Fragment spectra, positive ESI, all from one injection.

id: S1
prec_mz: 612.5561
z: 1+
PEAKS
mz[89.059] = 52
mz[117.973] = 33
mz[133.086] = 100
mz[217.093] = 38
mz[327.291] = 39 "C23H37N+•"
END
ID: The ion is C37H74NO5+. Likely class: Glycerolipids. This scan alone may not settle the call. Estimated probability 0.98. Retention 17.1 min. Collision energy 30.

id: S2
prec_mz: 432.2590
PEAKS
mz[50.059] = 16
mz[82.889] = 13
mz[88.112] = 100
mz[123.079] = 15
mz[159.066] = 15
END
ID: Low-mass fragments fit 159.066 C8H7N4+, 88.112 C5H14N+. The spectrum may be mixed. Retention 17.1 min. Collision energy 30.

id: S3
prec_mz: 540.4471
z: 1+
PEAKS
mz[88.112] = 30
mz[89.060] = 100
mz[126.911] = 18
mz[133.085] = 92
mz[139.994] = 21
mz[162.811] = 23
mz[256.262] = 39 "C16H34NO+"
mz[284.296] = 24
mz[311.293] = 38
mz[327.204] = 22
END
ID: Tentative composition C28H62NO8+. Estimated probability 0.69. The spectrum may be mixed. Retention 17.1 min. Collision energy 30.

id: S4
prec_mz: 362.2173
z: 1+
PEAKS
mz[74.096] = 68 "C4H12N+"
mz[88.112] = 100 "C5H14N+"
mz[97.065] = 69 "C6H9O+"
mz[99.043] = 73 "C5H7O2+"
END
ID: Tentative composition C17H32NO7+. This scan alone may not settle the call. Estimated probability 0.83. Retention 17.1 min. Collision energy 30.
Structure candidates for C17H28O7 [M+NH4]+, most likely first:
- [6-oxo-6-(2-prop-2-enoyloxyethoxy)hexyl] 6-hydroxyhexanoate, C=CC(=O)OCCOC(=O)CCCCCOC(=O)CCCCCO 19%
- other 81%

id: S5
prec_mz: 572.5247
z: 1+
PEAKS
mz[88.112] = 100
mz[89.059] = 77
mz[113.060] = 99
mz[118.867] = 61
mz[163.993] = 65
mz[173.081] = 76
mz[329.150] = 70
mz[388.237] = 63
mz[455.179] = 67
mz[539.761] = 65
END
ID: Tentative composition C34H70NO5+. Some main peaks are unassigned, so the spectrum may be mixed. The spectrum may be mixed. Retention 17.1 min. Collision energy 30.

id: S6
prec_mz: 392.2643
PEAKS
mz[57.070] = 12 "C4H9+"
mz[71.085] = 16 "C5H11+"
mz[72.089] = 4
mz[88.112] = 11 "C5H14N+"
mz[97.065] = 4
mz[113.060] = 4
mz[149.023] = 100 "C8H5O3+"
mz[150.026] = 40
mz[167.034] = 12 "C8H7O4+"
mz[168.038] = 5
END
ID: Tentative composition C19H38NO7+. This ion alone may not settle the call. Estimated probability 0.70. The spectrum may be mixed. Retention 17.1 min. Collision energy 30.

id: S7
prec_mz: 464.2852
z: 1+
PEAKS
mz[59.060] = 22
mz[74.096] = 100 "C4H12N+"
mz[88.112] = 38 "C5H14N+"
mz[102.128] = 24 "C6H16N+"
mz[133.165] = 21
mz[171.904] = 20
mz[220.851] = 18
END
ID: Tentative composition C22H42NO9+. This ion alone may not settle the call. Estimated probability 0.58. The spectrum may be mixed. Retention 17.1 min. Collision energy 30.

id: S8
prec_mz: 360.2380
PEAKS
mz[58.994] = 30
mz[68.958] = 34
mz[88.112] = 100 "C5H14N+"
mz[95.085] = 41 "C7H11+"
mz[170.845] = 30
mz[200.198] = 35
END
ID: Tentative composition C18H34NO6+. This scan alone may not settle the call. Estimated probability 0.83. Retention 17.1 min. Collision energy 30.

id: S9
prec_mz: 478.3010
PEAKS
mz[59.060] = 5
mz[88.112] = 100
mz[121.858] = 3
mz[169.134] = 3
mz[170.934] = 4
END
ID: Low-mass fragments fit 88.112 C5H14N+, 59.060 C2H7N2+. The spectrum may be mixed. Retention 17.1 min. Collision energy 30.

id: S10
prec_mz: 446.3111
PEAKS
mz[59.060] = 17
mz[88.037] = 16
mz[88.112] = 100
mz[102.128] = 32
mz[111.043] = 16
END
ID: Low-mass fragments fit 102.128 C6H16N+, 88.112 C5H14N+, 59.060 C2H7N2+. The spectrum may be mixed. Retention 17.1 min. Collision energy 30.

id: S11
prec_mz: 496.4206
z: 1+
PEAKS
mz[59.060] = 33
mz[60.902] = 27
mz[88.112] = 32
mz[89.060] = 100
mz[133.086] = 81
mz[177.113] = 27
mz[226.858] = 26
mz[283.175] = 39 "C12H27O7+"
mz[302.076] = 27
END
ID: Tentative composition C26H58NO7+. Estimated probability 0.68. The spectrum may be mixed. Retention 17.1 min. Collision energy 30.

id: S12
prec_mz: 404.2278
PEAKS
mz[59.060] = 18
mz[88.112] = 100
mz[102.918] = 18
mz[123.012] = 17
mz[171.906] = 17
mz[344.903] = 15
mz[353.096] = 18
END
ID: Low-mass fragments fit 88.112 C5H14N+, 59.060 C2H7N2+. The spectrum may be mixed. Retention 17.1 min. Collision energy 30.

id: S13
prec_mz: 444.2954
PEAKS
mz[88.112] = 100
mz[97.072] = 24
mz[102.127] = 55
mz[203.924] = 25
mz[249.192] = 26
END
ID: Low-mass fragments fit 102.127 C6H16N+, 88.112 C5H14N+. The spectrum may be mixed. Retention 17.1 min. Collision energy 30.

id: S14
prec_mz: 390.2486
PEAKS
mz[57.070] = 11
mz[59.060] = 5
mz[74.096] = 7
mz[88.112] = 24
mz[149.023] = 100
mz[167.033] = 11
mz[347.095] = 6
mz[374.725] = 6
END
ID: Low-mass fragments fit 88.112 C5H14N+, 74.096 C4H12N+, 59.060 C2H7N2+, 57.070 C4H9+. Retention 17.1 min. Collision energy 30.

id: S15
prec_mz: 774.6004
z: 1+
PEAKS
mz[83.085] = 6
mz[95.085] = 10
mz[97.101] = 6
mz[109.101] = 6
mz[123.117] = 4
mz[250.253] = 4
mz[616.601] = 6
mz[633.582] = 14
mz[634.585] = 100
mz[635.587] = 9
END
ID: The ion is C43H85NO8P+. Retention 17.1 min. Collision energy 30.

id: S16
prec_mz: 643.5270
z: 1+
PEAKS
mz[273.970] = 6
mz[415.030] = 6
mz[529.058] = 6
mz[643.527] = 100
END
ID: Tentative composition C39H72NaO5+. This scan alone may not settle the call. Retention 17.1 min. Collision energy 30.

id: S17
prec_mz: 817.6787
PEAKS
mz[86.096] = 3
mz[125.000] = 2
mz[184.073] = 100 "C5H15NO4P+"
mz[185.077] = 5
END
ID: Tentative composition C46H94N2O7P+. Estimated probability 0.70. Retention 17.1 min. Collision energy 30.

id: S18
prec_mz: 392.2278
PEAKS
mz[57.070] = 9 "C4H9+"
mz[71.086] = 11 "C5H11+"
mz[88.112] = 13 "C5H14N+"
mz[123.081] = 3
mz[149.023] = 100 "C8H5O3+"
mz[150.027] = 36
mz[167.034] = 8 "C8H7O4+"
mz[168.038] = 6
END
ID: Tentative composition C18H34NO8+. This ion alone may not settle the call. Estimated probability 0.72. The spectrum may be mixed. Retention 17.1 min. Collision energy 30.

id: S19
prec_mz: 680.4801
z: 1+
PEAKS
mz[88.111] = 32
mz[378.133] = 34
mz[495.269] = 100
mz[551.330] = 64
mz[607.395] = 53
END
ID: Tentative composition C42H67NO4P+. Retention 17.1 min. Collision energy 30.

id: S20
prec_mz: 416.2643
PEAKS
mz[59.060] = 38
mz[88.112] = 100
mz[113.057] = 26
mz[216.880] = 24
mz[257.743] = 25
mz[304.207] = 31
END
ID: Low-mass fragments fit 88.112 C5H14N+, 59.060 C2H7N2+. The spectrum may be mixed. Retention 17.1 min. Collision energy 30.

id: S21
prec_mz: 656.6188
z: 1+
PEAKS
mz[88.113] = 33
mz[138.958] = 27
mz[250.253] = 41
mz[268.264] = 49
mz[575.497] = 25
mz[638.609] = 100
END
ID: The ion is C40H82NO5+. Retention 17.1 min. Collision energy 30.

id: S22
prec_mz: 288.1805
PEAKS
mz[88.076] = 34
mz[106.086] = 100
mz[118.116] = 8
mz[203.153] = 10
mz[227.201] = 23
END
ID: Candidate ion formulas, none certain: C14H26NO5+ (60% of fragment height). Assuming C14H26NO5+: fragments: 106.086 C4H12NO2+, 88.076 C4H10NO+. The spectrum may be mixed. Retention 17.1 min. Collision energy 30.

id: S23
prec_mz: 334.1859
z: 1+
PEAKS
mz[92.036] = 70
mz[97.065] = 88 "C6H9O+"
mz[101.060] = 91 "C5H9O2+"
mz[113.060] = 100 "C6H9O2+"
mz[195.785] = 89
END
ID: Tentative composition C15H28NO7+. This scan alone may not settle the call. Estimated probability 0.83. The spectrum may be mixed. Retention 17.1 min. Collision energy 30.

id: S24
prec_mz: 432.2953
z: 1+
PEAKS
mz[59.060] = 22
mz[74.096] = 18 "C4H12N+"
mz[88.112] = 100 "C5H14N+"
mz[102.127] = 16 "C6H16N+"
mz[108.942] = 13
mz[111.093] = 11
mz[159.065] = 14 "C7H11O4+"
END
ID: Tentative composition C22H42NO7+. Estimated probability 0.72. The spectrum may be mixed. Retention 17.1 min. Collision energy 30.
Structure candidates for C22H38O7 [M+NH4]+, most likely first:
- Ascorbyl palmitate, CCCCCCCCCCCCCCCC(=O)OCC(O)C1OC(=O)C(O)=C1O 14%
- other 86%

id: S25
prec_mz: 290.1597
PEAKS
mz[118.878] = 30
mz[169.086] = 100 "C9H13O3+"
mz[187.978] = 39
END
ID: Tentative composition C13H24NO6+. Estimated probability 0.62. The spectrum may be mixed. Retention 17.1 min. Collision energy 30.

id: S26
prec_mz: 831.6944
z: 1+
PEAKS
mz[184.073] = 100 "C5H15NO4P+"
END
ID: Likely formula C47H95N2O7P ([M+H]+, ion C47H96N2O7P+). Estimated probability 0.83. Retention 17.2 min. Collision energy 30.

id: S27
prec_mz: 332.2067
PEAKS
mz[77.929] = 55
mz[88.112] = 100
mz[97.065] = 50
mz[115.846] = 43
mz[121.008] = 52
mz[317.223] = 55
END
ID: Tentative composition C16H30NO6+. This scan alone may not settle the call. Some main peaks are unassigned, so the spectrum may be mixed. Retention 17.2 min. Collision energy 30.

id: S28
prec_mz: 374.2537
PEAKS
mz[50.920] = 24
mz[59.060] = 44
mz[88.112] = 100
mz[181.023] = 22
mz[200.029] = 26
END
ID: Tentative composition C19H36NO6+. This scan alone may not settle the call. Some main peaks are unassigned, so the spectrum may be mixed. The spectrum may be mixed. Retention 17.2 min. Collision energy 30.

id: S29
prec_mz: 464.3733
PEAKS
mz[67.053] = 16 "C5H7+"
mz[74.096] = 100 "C4H12N+"
mz[82.116] = 16
mz[88.112] = 39 "C5H14N+"
mz[279.350] = 17
END
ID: Tentative composition C28H50NO4+. Estimated probability 0.85. The spectrum may be mixed. Retention 17.2 min. Collision energy 30.

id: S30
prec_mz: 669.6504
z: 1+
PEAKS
mz[81.033] = 14 "C5H5O+"
mz[83.049] = 10 "C5H7O+"
mz[109.101] = 11 "C8H13+"
mz[111.044] = 32 "C6H7O2+"
mz[129.055] = 23 "C6H9O3+"
mz[238.254] = 26
mz[250.253] = 100 "C17H32N+"
mz[268.262] = 14
mz[588.575] = 14
mz[606.578] = 19
END
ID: Probably Cer 41:1;O3, C41H81NO4, as [M+NH4]+. Estimated probability 0.71. Retention 17.2 min. Collision energy 30.

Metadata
Source: Caenorhabditis elegans
Mass spectrometer: Thermo Orbitrap ID-X Tribrid
Method: positive mode lipidomics, C18
Genotype: osm-8(dr170) mutant
Medium: NGM plates with OP50, 51 mM NaCl
Time: day 1 adult
Material: whole worms (day 1 adults)
Sample: sample source: C.Elegans tissue
Title: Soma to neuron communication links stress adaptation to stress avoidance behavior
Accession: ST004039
